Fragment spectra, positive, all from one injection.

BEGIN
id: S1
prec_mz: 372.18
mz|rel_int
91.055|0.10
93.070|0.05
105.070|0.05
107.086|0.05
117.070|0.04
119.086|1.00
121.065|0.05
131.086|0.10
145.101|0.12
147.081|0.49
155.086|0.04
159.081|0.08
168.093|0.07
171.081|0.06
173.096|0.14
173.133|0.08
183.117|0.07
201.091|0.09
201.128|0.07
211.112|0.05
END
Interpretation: Fragments with one fitting formula: 173.133 C13H17+, 159.081 C11H11O+, 147.081 C10H11O+, 145.101 C11H13+, 131.086 C10H11+, 119.086 C9H11+, 107.086 C8H11+, 105.070 C8H9+, 93.070 C7H9+, 91.055 C7H7+. Elutes at 2.8 min.

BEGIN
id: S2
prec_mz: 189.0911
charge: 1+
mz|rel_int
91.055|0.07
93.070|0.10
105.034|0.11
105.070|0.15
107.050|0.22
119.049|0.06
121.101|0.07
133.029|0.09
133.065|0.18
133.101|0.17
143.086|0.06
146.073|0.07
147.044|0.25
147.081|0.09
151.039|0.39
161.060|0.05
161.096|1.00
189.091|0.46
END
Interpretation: Fragments with one fitting formula: 147.081 C10H11O+, 143.086 C11H11+, 133.101 C10H13+, 107.050 C7H7O+, 105.070 C8H9+, 93.070 C7H9+, 91.055 C7H7+. Elutes at 2.8 min.

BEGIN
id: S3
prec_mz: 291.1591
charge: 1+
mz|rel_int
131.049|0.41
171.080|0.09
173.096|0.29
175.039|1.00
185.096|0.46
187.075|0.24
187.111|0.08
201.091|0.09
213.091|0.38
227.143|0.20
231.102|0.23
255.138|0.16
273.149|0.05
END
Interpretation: Unassigned. Elutes at 2.8 min.

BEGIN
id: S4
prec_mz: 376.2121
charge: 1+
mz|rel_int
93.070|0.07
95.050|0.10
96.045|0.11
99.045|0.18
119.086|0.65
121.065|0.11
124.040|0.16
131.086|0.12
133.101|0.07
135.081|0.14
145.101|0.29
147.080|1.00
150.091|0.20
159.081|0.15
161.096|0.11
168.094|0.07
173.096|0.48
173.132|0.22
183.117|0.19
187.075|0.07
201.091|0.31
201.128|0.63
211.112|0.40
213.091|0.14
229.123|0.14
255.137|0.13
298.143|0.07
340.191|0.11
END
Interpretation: Fragments with one fitting formula: 159.081 C11H11O+, 150.091 C9H12NO+, 145.101 C11H13+, 135.081 C9H11O+, 131.086 C10H11+, 124.040 C6H6NO2+, 121.065 C8H9O+, 119.086 C9H11+, 99.045 C5H7O2+, 96.045 C5H6NO+, 95.050 C6H7O+, 93.070 C7H9+. Elutes at 2.8 min.

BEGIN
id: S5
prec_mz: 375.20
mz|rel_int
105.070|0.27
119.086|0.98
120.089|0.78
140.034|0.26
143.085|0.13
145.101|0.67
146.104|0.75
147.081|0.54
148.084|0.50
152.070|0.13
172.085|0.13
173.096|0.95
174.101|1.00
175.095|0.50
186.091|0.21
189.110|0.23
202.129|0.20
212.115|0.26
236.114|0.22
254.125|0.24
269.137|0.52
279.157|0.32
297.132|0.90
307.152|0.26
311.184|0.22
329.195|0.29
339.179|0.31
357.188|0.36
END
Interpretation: Tentative composition C21H28NO5+. The selected precursor is its M+1 isotope peak. Elutes at 2.8 min.

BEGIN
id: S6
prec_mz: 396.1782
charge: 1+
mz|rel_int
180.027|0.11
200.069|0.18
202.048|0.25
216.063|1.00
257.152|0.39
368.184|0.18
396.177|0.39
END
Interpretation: No annotation. Elutes at 2.8 min.

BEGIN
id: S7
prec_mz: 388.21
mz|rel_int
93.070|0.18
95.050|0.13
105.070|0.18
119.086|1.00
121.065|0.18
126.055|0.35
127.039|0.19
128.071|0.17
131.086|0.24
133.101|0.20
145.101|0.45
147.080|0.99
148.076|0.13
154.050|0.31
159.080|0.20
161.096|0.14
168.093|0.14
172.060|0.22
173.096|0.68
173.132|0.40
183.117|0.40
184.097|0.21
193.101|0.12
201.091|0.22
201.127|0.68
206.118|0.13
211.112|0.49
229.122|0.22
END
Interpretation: Fragments with one fitting formula: 145.101 C11H13+, 133.101 C10H13+, 131.086 C10H11+, 127.039 C6H7O3+, 126.055 C6H8NO2+, 121.065 C8H9O+, 119.086 C9H11+, 105.070 C8H9+, 95.050 C6H7O+, 93.070 C7H9+. Elutes at 2.8 min.

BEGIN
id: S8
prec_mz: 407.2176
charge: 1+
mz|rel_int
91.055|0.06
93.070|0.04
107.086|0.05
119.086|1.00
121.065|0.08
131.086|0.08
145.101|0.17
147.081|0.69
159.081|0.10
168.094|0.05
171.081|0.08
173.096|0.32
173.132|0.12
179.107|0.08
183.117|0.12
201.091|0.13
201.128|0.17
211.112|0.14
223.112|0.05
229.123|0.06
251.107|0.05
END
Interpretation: Fragments with one fitting formula: 145.101 C11H13+, 131.086 C10H11+, 121.065 C8H9O+, 119.086 C9H11+, 91.055 C7H7+. Elutes at 2.9 min.

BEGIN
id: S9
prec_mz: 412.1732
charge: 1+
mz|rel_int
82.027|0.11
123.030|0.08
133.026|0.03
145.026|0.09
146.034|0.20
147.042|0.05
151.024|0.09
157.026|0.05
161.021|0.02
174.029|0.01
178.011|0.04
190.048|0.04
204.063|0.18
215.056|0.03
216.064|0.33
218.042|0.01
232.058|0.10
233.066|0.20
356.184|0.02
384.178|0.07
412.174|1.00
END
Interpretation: Not annotated. Elutes at 2.9 min.

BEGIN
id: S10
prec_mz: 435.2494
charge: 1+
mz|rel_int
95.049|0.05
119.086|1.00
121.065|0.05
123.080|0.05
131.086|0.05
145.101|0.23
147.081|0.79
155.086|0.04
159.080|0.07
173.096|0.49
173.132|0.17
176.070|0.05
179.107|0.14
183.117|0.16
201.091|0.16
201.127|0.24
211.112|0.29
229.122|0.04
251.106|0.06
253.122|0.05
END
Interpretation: Fragments with one fitting formula: 145.101 C11H13+, 119.086 C9H11+. Elutes at 2.9 min.

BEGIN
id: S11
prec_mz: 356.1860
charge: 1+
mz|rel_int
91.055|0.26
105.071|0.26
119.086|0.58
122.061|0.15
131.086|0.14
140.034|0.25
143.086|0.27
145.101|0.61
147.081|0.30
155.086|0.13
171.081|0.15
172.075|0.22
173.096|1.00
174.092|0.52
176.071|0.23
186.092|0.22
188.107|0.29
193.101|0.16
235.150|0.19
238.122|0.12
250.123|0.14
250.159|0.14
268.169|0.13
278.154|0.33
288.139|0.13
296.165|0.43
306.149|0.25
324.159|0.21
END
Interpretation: Fragments with one fitting formula: 155.086 C12H11+, 145.101 C11H13+, 143.086 C11H11+, 140.034 C6H6NO3+, 131.086 C10H11+, 122.061 C7H8NO+, 119.086 C9H11+, 105.071 C8H9+, 91.055 C7H7+. Commonly read as 91.055 (benzyl or tropylium), though other structures fit. Elutes at 2.9 min.

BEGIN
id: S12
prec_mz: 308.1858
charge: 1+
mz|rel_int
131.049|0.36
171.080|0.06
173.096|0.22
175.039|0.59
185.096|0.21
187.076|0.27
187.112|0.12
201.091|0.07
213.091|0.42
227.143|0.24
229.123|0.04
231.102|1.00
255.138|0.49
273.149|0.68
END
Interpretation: Not annotated. Elutes at 2.9 min.

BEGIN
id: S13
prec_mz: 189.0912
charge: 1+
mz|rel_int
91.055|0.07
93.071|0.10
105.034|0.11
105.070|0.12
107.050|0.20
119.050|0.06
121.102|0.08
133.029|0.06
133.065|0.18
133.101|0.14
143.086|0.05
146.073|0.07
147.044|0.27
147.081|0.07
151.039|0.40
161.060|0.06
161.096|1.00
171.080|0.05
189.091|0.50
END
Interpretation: Fragments with one fitting formula: 161.096 C11H13O+, 147.081 C10H11O+, 143.086 C11H11+, 133.101 C10H13+, 107.050 C7H7O+, 105.070 C8H9+, 93.071 C7H9+, 91.055 C7H7+. Elutes at 2.9 min.

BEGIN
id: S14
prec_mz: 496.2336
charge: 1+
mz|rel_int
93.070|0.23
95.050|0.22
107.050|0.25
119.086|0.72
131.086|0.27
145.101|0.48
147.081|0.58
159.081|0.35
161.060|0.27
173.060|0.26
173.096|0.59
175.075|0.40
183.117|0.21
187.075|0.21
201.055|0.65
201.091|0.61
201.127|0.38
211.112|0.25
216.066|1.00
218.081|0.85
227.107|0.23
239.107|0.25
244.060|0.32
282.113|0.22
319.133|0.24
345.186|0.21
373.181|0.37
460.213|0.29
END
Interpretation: Fragments with one fitting formula: 147.081 C10H11O+, 145.101 C11H13+, 131.086 C10H11+, 119.086 C9H11+, 107.050 C7H7O+, 95.050 C6H7O+, 93.070 C7H9+. Elutes at 2.9 min.

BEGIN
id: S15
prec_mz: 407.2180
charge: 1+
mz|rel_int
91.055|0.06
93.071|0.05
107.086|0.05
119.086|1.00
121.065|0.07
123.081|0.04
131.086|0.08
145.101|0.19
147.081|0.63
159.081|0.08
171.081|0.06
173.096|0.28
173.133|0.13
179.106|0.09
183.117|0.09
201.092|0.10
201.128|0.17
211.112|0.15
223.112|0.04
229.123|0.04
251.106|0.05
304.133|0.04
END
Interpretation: Fragments with one fitting formula: 173.133 C13H17+, 147.081 C10H11O+, 145.101 C11H13+, 131.086 C10H11+, 121.065 C8H9O+, 119.086 C9H11+, 107.086 C8H11+, 93.071 C7H9+, 91.055 C7H7+. Elutes at 2.9 min.

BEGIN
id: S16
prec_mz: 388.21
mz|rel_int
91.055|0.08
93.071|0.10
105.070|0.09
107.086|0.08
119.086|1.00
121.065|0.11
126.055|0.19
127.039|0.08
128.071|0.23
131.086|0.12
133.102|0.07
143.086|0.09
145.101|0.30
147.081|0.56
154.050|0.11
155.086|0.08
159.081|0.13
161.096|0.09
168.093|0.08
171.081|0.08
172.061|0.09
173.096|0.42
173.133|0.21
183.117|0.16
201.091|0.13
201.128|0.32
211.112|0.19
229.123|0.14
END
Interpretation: Fragments with one fitting formula: 173.133 C13H17+, 155.086 C12H11+, 154.050 C7H8NO3+, 147.081 C10H11O+, 145.101 C11H13+, 143.086 C11H11+, 133.102 C10H13+, 131.086 C10H11+, 128.071 C6H10NO2+, 127.039 C6H7O3+, 126.055 C6H8NO2+, 121.065 C8H9O+, 119.086 C9H11+, 107.086 C8H11+, 105.070 C8H9+, 93.071 C7H9+, 91.055 C7H7+. Elutes at 2.9 min.

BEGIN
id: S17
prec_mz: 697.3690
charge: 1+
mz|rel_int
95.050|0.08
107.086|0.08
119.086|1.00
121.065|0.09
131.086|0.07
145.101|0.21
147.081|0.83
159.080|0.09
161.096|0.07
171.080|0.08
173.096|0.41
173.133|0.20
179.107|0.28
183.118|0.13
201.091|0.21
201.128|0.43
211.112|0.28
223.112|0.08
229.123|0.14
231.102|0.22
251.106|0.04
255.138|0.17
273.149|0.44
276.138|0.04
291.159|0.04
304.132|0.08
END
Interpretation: Fragments with one fitting formula: 173.133 C13H17+, 147.081 C10H11O+, 145.101 C11H13+, 131.086 C10H11+, 121.065 C8H9O+, 119.086 C9H11+, 107.086 C8H11+, 95.050 C6H7O+. Elutes at 2.9 min.

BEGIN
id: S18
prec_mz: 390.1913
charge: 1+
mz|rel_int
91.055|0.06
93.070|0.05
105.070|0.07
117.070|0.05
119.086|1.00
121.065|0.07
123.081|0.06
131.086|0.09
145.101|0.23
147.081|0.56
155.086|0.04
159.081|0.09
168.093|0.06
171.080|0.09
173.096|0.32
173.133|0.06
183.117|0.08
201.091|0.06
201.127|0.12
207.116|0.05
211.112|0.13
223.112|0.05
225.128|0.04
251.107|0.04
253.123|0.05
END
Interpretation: Fragments with one fitting formula: 173.133 C13H17+, 173.096 C12H13O+, 147.081 C10H11O+, 145.101 C11H13+, 131.086 C10H11+, 123.081 C8H11O+, 121.065 C8H9O+, 119.086 C9H11+, 117.070 C9H9+, 105.070 C8H9+, 91.055 C7H7+. Elutes at 2.9 min.

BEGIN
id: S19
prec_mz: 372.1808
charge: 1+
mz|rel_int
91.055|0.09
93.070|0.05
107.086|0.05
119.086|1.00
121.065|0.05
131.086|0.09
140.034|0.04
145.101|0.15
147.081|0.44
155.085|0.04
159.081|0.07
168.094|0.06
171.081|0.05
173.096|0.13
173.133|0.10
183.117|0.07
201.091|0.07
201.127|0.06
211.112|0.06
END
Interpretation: Fragments with one fitting formula: 147.081 C10H11O+, 145.101 C11H13+, 131.086 C10H11+, 121.065 C8H9O+, 119.086 C9H11+, 91.055 C7H7+. Elutes at 2.9 min.

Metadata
Species: Penicillium sp.
Acquired on: Q-Exactive Plus
Preparation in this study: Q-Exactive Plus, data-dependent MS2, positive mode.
Sample: medium: potato dextrose broth, SPE-depleted; method: Q-Exactive Plus, ddMS2, positive mode
Study: Penicillium sp SPE DepletedMedia
